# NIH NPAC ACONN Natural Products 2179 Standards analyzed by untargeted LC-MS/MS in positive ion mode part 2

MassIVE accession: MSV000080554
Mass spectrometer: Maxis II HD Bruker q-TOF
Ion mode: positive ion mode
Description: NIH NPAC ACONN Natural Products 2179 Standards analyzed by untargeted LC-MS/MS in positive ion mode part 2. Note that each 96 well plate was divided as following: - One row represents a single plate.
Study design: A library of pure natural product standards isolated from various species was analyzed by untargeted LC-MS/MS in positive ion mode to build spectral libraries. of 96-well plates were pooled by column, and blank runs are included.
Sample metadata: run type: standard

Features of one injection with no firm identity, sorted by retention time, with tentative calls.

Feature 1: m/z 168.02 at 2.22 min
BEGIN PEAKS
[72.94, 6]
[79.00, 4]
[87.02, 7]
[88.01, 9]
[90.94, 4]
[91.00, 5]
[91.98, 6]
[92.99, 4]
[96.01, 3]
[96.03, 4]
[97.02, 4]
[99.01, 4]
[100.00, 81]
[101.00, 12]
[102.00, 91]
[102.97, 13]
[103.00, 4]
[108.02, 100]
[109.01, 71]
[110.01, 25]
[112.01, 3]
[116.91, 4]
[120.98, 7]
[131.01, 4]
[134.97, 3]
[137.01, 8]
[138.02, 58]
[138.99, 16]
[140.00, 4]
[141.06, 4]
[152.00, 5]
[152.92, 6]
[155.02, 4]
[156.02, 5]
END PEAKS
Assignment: Reads as magnesium adduct ion (MgC5H8N2OS+).

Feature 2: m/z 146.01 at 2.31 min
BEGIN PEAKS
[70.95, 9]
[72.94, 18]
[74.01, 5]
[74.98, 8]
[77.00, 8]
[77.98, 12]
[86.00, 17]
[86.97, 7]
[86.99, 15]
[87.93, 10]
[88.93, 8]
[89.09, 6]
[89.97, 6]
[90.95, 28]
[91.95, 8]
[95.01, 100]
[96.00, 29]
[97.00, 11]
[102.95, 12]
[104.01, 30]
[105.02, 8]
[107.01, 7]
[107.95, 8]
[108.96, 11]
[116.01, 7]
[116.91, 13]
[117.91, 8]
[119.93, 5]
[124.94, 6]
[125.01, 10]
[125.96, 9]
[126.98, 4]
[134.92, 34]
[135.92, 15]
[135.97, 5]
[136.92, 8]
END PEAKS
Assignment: Reads as inorganic or metal-containing ion. A better scan would help confirm this.

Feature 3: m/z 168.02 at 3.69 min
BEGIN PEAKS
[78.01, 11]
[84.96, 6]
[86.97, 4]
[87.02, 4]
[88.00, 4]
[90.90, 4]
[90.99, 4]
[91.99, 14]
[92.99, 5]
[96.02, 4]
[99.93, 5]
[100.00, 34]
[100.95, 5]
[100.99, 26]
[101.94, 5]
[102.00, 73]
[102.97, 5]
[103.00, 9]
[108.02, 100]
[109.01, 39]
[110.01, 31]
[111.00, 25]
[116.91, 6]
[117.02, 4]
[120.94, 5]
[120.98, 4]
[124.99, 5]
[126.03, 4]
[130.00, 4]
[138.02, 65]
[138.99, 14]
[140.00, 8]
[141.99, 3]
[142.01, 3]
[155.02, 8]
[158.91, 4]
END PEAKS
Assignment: Reads as magnesium adduct ion (MgC5H8N2OS+).

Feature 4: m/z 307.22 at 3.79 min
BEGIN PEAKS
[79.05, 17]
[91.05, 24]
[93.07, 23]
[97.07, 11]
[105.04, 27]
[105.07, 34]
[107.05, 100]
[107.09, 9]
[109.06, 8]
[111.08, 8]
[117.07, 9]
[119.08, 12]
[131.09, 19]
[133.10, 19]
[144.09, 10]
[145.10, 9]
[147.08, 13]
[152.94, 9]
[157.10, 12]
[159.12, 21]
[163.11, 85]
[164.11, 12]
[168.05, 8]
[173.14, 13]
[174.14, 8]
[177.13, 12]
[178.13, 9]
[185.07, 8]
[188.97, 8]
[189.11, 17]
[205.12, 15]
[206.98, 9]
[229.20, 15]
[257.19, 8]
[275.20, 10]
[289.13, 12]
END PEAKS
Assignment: Tentative composition C19H31O3+.
Candidates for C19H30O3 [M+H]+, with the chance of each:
  CC12CC(O)C3C(CCC4CC(O)CCC43C)C1CCC2=O 25%
  not listed 75%

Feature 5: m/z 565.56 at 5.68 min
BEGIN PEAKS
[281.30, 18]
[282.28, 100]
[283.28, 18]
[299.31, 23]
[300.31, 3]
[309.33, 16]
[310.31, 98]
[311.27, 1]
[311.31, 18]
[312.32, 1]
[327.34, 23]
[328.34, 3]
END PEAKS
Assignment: Likely N-[2-(hexadecanoylamino)ethyl]octadecanamide, CCCCCCCCCCCCCCCCCC(=O)NCCNC(=O)CCCCCCCCCCCCCCC or a close isomer (C36H72N2O2, [M+H]+). Class: Fatty Acyls.
Candidates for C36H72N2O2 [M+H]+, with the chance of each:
  N-[2-(hexadecanoylamino)ethyl]octadecanamide, CCCCCCCCCCCCCCCCCC(=O)NCCNC(=O)CCCCCCCCCCCCCCC 73%
  not listed 27%

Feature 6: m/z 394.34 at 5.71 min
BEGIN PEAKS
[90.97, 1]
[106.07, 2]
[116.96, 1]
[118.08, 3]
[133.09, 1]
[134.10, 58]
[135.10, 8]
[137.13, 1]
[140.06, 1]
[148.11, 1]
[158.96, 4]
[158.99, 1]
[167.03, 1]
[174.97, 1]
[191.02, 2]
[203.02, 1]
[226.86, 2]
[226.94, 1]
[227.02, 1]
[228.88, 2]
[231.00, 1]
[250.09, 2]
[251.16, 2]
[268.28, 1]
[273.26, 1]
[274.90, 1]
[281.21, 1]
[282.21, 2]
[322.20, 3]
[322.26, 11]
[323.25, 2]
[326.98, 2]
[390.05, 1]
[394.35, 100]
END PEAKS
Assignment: Likely DODPA, CC(C)(C)CC(C)(C)c1ccc(Nc2ccc(C(C)(C)CC(C)(C)C)cc2)cc1 (C28H43N, [M+H]+).
Candidates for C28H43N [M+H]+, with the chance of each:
  DODPA, CC(C)(C)CC(C)(C)c1ccc(Nc2ccc(C(C)(C)CC(C)(C)C)cc2)cc1 82%
  not listed 18%

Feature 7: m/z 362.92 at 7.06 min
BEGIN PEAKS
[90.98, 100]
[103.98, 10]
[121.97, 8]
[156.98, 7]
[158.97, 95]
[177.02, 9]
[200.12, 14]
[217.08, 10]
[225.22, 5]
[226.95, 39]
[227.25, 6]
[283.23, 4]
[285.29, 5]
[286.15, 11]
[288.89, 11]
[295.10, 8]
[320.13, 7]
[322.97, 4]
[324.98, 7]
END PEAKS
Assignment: Reads as inorganic or metal-containing ion.

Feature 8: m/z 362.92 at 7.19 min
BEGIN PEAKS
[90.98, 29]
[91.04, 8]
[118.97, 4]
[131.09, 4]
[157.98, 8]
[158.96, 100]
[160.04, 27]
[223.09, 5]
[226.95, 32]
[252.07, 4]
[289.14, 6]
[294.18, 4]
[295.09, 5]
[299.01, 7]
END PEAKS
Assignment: Reads as salt cluster ion (C5H5O10Na6+).

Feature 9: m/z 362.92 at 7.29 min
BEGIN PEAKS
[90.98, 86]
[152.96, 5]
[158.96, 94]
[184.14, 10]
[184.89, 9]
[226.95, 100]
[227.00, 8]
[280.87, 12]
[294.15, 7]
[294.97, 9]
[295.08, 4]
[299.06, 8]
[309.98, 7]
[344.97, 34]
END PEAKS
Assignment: Reads as inorganic or metal-containing ion.

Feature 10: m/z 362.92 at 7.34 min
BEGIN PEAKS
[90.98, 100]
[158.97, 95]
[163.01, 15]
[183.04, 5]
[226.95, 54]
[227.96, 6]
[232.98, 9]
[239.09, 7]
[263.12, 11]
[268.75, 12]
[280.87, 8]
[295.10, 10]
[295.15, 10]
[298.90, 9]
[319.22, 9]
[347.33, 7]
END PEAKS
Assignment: Reads as inorganic or metal-containing ion.

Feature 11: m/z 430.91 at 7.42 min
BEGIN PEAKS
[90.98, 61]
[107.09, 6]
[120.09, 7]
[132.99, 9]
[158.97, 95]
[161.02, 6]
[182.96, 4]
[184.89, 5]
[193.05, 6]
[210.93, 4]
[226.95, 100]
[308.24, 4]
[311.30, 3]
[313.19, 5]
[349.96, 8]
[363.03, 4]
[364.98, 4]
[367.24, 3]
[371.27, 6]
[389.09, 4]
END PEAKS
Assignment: Reads as inorganic or metal-containing ion.

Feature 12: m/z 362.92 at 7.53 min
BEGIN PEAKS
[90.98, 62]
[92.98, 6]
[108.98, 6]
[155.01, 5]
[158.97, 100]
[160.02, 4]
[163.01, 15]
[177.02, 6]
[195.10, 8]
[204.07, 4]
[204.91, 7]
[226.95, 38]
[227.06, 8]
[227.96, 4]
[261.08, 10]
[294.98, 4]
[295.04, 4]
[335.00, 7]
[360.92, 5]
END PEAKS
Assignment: Reads as inorganic or metal-containing ion.

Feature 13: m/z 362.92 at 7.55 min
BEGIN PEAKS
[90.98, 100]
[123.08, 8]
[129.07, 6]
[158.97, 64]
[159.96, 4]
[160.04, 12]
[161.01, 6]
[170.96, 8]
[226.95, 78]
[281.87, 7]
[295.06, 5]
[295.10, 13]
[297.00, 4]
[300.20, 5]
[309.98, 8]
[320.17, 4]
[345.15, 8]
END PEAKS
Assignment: Reads as inorganic or metal-containing ion.

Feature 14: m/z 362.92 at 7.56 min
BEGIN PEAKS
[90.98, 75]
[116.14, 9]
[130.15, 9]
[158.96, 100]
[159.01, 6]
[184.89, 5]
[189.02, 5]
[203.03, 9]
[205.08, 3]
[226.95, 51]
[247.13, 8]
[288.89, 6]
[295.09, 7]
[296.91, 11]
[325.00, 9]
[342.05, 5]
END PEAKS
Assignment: Reads as inorganic or metal-containing ion.

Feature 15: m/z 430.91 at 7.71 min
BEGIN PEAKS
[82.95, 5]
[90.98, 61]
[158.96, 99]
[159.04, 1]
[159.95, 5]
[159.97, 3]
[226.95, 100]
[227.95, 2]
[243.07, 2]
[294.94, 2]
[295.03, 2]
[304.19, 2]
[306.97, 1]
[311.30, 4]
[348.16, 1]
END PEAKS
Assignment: Reads as inorganic or metal-containing ion.
